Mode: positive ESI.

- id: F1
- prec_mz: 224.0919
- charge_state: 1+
mz:84.0809 int:9 "C5H10N+ loss of C6H4O4"
mz:98.0600 int:10 "C5H8NO+ loss of C6H6O3"
mz:127.0391 int:11 "C6H7O3+ loss of C5H7NO"
mz:132.0810 int:56 "C9H10N+ loss of C2H4O4"
mz:164.0705 int:17 "C9H10NO2+ loss of C2H4O2"
mz:178.0864 int:100 "C10H12NO2+ loss of CH2O2"
mz:178.0976 int:31
mz:179.0895 int:12
mz:180.1133 int:24
mz:224.0916 int:29 "C11H14NO4+ precursor"
Call: Likely formula C11H13NO4 ([M+H]+, ion C11H14NO4+). Likely class: Carboxylic acids and derivatives. Estimated probability 0.84. Observed at 0.6 min.

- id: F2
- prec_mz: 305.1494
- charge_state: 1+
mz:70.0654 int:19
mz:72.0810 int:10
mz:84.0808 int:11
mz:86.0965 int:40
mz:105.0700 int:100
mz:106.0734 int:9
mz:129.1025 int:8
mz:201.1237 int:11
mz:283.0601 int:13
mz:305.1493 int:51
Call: Tentative formulas, best first: C16H21N2O4+ (83% of fragment height). The first would be C16H20N2O4 as [M+H]+. Assuming C16H21N2O4+: peaks explained: 201.1237 C9H17N2O3+, 129.1025 C6H13N2O+, 105.0700 C8H9+, 86.0965 C5H12N+, 84.0808 C5H10N+, 72.0810 C4H10N+, 70.0654 C4H8N+. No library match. Observed at 0.6 min.

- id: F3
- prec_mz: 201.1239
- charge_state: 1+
mz:60.0448 int:13 "C2H6NO+ loss of C7H11NO2"
mz:84.0445 int:100 "C4H6NO+ loss of C5H11NO2"
mz:86.0965 int:34 "C5H12N+ loss of C4H5NO3"
mz:87.0553 int:5 "C3H7N2O+ loss of C6H10O2"
mz:128.1072 int:5 "C7H14NO+ loss of C2H3NO2"
mz:130.0501 int:5 "C5H8NO3+ loss of C4H9N"
mz:153.1023 int:7 "C8H13N2O+ loss of CH4O2"
mz:173.1287 int:17 "C8H17N2O2+ loss of CO"
mz:183.1131 int:4 "C9H15N2O2+ loss of H2O"
mz:201.1238 int:17 "C9H17N2O3+ precursor"
Call: Tentative composition C9H17N2O3+. Estimated probability 0.81. Observed at 0.6 min.

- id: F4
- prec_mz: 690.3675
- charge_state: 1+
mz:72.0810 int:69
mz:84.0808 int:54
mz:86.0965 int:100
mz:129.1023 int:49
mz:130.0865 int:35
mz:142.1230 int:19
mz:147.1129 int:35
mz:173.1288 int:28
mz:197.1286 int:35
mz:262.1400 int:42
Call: Low-mass fragments fit 173.1288 C8H17N2O2+, 147.1129 C6H15N2O2+, 142.1230 C8H16NO+, 130.0865 C6H12NO2+, 129.1023 C6H13N2O+, 86.0965 C5H12N+, 84.0808 C5H10N+, 72.0810 C4H10N+. No confident formula. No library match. Observed at 0.8 min.

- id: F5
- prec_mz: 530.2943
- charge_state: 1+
mz:70.0654 int:26 "C4H8N+"
mz:72.0810 int:100 "C4H10N+"
mz:86.0965 int:45 "C5H12N+"
mz:129.1024 int:26 "C6H13N2O+"
mz:130.0502 int:15 "C5H8NO3+"
mz:147.0767 int:28 "C5H11N2O3+"
mz:171.1128 int:25 "C8H15N2O2+"
mz:226.0822 int:19 "C9H12N3O4+"
mz:244.0924 int:31 "C9H14N3O5+"
mz:261.1191 int:50 "C9H17N4O5+"
Call: [M+H]+ of C22H39N7O8; a weak lead is CCC(C)C(N)C(=O)NCC(=O)NC(C(=O)NC(CC(N)=O)C(=O)NC(CCC(N)=O)C(=O)O)C(C)C or something close to it. Estimated probability 0.51. Observed at 1.0 min.
Candidates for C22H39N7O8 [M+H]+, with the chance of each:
- CCC(C)C(N)C(=O)NCC(=O)NC(C(=O)NC(CC(N)=O)C(=O)NC(CCC(N)=O)C(=O)O)C(C)C 31%
- something else 69%

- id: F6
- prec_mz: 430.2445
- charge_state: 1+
mz:70.0654 int:100 "C4H8N+"
mz:84.0808 int:65 "C5H10N+"
mz:86.0965 int:22 "C5H12N+"
mz:102.0550 int:27 "C4H8NO2+"
mz:129.1024 int:28 "C6H13N2O+"
mz:133.0609 int:32 "C4H9N2O3+"
mz:209.1291 int:13 "C11H17N2O2+"
mz:226.1550 int:19 "C11H20N3O2+"
mz:302.1499 int:36 "C16H20N3O3+ loss of C6H12N2O"
mz:430.2445 int:15 "C22H32N5O4+ precursor"
Call: [M+H]+ of C22H31N5O4; a weak lead is NCCCCC(N)C(=O)N1CCCC1C(=O)NC(Cc1c[nH]c2ccccc12)C(=O)O or something close to it. Likely class: Carboxylic acids and derivatives. Estimated probability 0.67. Observed at 1.3 min.
Candidates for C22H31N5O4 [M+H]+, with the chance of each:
- NCCCCC(N)C(=O)N1CCCC1C(=O)NC(Cc1c[nH]c2ccccc12)C(=O)O 67%
- something else 33%

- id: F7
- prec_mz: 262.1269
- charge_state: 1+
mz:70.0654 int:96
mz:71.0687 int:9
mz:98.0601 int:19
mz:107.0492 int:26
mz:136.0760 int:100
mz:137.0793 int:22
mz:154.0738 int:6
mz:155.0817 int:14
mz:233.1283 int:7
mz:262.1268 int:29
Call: cyclo(tyrosyl-prolyl), O=C1NC(Cc2ccc(O)cc2)C(=O)N2CCCC12 or a close isomer (C14H16N2O3, [M+H]+). Likely class: Carboxylic acids and derivatives. The selected precursor is its M+1 isotope peak. Estimated probability 0.91. Observed at 1.6 min.

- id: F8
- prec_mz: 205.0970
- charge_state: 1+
mz:68.0499 int:5 "C4H6N+ loss of C7H7NO2"
mz:84.0447 int:6 "C4H6NO+ loss of C7H7NO"
mz:116.0532 int:7
mz:132.0812 int:14 "C9H10N+ from *Cc1c[nH]c2ccccc12"
mz:144.0810 int:15 "C10H10N+ loss of CH3NO2"
mz:146.0602 int:68 "C9H8NO+ loss of C2H5NO"
mz:177.1028 int:10 "C10H13N2O+ loss of CO"
mz:188.0709 int:100 "C11H10NO2+ loss of NH3"
mz:189.0743 int:16
mz:205.0973 int:18 "C11H13N2O2+ precursor"
Call: [M+H]+ of C11H12N2O2, probably Tryptophan, NC(Cc1c[nH]c2ccccc12)C(=O)O. Estimated probability 0.82. Observed at 1.7 min.
Candidates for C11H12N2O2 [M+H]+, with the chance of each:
- Tryptophan, NC(Cc1c[nH]c2ccccc12)C(=O)O 82%
- something else 18%

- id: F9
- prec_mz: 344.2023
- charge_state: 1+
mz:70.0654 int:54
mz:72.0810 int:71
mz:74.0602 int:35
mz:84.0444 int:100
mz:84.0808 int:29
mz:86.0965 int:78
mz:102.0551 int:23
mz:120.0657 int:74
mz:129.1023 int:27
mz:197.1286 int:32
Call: Low-mass fragments fit 129.1023 C6H13N2O+, 120.0657 C4H10NO3+, 102.0551 C4H8NO2+, 86.0965 C5H12N+, 84.0808 C5H10N+, 84.0444 C4H6NO+, 74.0602 C3H8NO+, 72.0810 C4H10N+, 70.0654 C4H8N+. No confident formula. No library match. Observed at 1.8 min.

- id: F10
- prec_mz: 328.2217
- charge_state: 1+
mz:70.0654 int:18 "C4H8N+"
mz:72.0810 int:35 "C4H10N+"
mz:86.0965 int:75 "C5H12N+"
mz:89.0597 int:5
mz:116.0707 int:100 "C5H10NO2+"
mz:117.0740 int:6
mz:185.1651 int:62 "C10H21N2O+ loss of C6H9NO3"
mz:186.1686 int:8
mz:213.1599 int:20 "C11H21N2O2+ loss of C5H9NO2"
mz:283.1749 int:4
Call: [M+H]+ of C16H29N3O4; a weak lead is Leu-Val-Pro, CC(C)CC(N)C(=O)NC(C(=O)N1CCCC1C(=O)O)C(C)C or something close to it. Likely class: Carboxylic acids and derivatives. Estimated probability 0.52. Observed at 1.9 min.
Candidates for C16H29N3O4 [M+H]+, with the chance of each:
- Ile-Val-Pro, CCC(C)C(N)C(=O)NC(C(=O)N1CCCC1C(=O)O)C(C)C 10%
- Val-Ile-Pro, CCC(C)C(NC(=O)C(N)C(C)C)C(=O)N1CCCC1C(=O)O 8%
- Leu-Val-Pro, CC(C)CC(N)C(=O)NC(C(=O)N1CCCC1C(=O)O)C(C)C 6%
- Val-Leu-Pro, CC(C)CC(NC(=O)C(N)C(C)C)C(=O)N1CCCC1C(=O)O 4%
- something else 72%

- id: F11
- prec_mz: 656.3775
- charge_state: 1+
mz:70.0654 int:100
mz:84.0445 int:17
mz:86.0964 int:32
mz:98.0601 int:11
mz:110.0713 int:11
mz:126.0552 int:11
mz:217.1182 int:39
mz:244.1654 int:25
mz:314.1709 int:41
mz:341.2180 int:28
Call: Low-mass fragments fit 126.0552 C6H8NO2+, 110.0713 C5H8N3+, 98.0601 C5H8NO+, 86.0964 C5H12N+, 84.0445 C4H6NO+, 70.0654 C4H8N+. No confident formula. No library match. Observed at 2.0 min.

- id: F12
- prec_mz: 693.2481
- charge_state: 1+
mz:70.0654 int:100 "C4H8N+"
mz:139.0869 int:40 "C7H11N2O+"
mz:165.0659 int:18
mz:167.0817 int:32 "C8H11N2O2+"
mz:183.0767 int:11 "C8H11N2O3+"
mz:199.1084 int:11 "C9H15N2O3+"
mz:227.1025 int:31
mz:321.1555 int:50
mz:344.1813 int:15 "C15H26N3O6+"
mz:349.1505 int:14
Call: Tentative composition C26H42N6O14P+. Estimated probability 0.56. Observed at 2.1 min.

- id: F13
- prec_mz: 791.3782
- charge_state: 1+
mz:70.0654 int:33 "C4H8N+"
mz:72.0811 int:37 "C4H10N+"
mz:84.0445 int:12 "C4H6NO+"
mz:86.0964 int:29 "C5H12N+"
mz:91.8884 int:14
mz:101.0711 int:13 "C4H9N2O+"
mz:187.1080 int:19 "C8H15N2O3+"
mz:187.1445 int:100 "C9H19N2O2+"
mz:215.1390 int:25 "C10H19N2O3+"
mz:217.0820 int:21 "C8H13N2O5+"
Call: Likely formula C32H54N8O15 ([M+H]+, ion C32H55N8O15+). Likely class: Carboxylic acids and derivatives. Estimated probability 0.88. Observed at 2.1 min.

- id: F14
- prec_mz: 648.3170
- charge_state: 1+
mz:70.0654 int:64 "C4H8N+"
mz:84.0808 int:35 "C5H10N+"
mz:86.0965 int:14 "C5H12N+"
mz:129.1024 int:100 "C6H13N2O+"
mz:138.0552 int:81 "C7H8NO2+"
mz:155.0816 int:8 "C7H11N2O2+"
mz:202.0536 int:15 "C8H12NO3S+"
mz:216.1230 int:14 "C10H18NO4+"
mz:219.0797 int:15
mz:302.1495 int:21
Call: Tentative composition C30H46N7O7S+. Likely class: Polypeptides. Estimated probability 0.81. Observed at 2.1 min.

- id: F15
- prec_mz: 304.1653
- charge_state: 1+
mz:70.0654 int:21 "C4H8N+"
mz:72.0810 int:47 "C4H10N+"
mz:86.0965 int:94 "C5H12N+"
mz:132.0810 int:27 "C9H10N+ loss of C7H12N2O3"
mz:132.1021 int:19 "C6H14NO2+ loss of C10H8N2O"
mz:144.0810 int:38 "C10H10N+ loss of C6H12N2O3"
mz:159.0917 int:100 "C10H11N2+ loss of C6H11NO3"
mz:188.0710 int:40 "C11H10NO2+ loss of C5H12N2O"
mz:205.0974 int:21 "C11H13N2O2+ loss of C5H9NO"
mz:287.1389 int:48 "C16H19N2O3+ loss of NH3"
Call: Likely Val-trp, CC(C)C(N)C(=O)NC(Cc1c[nH]c2ccccc12)C(=O)O or a close isomer (C16H21N3O3, [M+H]+). Likely class: Carboxylic acids and derivatives. Estimated probability 0.72. Observed at 2.3 min.
Candidates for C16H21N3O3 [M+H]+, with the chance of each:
- Val-trp, CC(C)C(N)C(=O)NC(Cc1c[nH]c2ccccc12)C(=O)O 72%
- tryptophylvaline, CC(C)C(NC(=O)C(N)Cc1c[nH]c2ccccc12)C(=O)O 4%
- 2-(2-aminopentanoylamino)-3-(1H-indol-3-yl)propanoic acid, CCCC(N)C(=O)NC(Cc1c[nH]c2ccccc12)C(=O)O 3%
- something else 21%

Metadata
Species: Lactobacillus reuteri
Instrument: Q Exactive
Preparation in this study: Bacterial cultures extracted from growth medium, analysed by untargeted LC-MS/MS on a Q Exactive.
This injection: treatment: no bile acids (control); time: 72 h; material: bacterial culture; strain: G000016825 | Limosilactobacillus reuteri CF48-3A
Study: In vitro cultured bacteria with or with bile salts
Keywords: Bile acids, Mono-culture
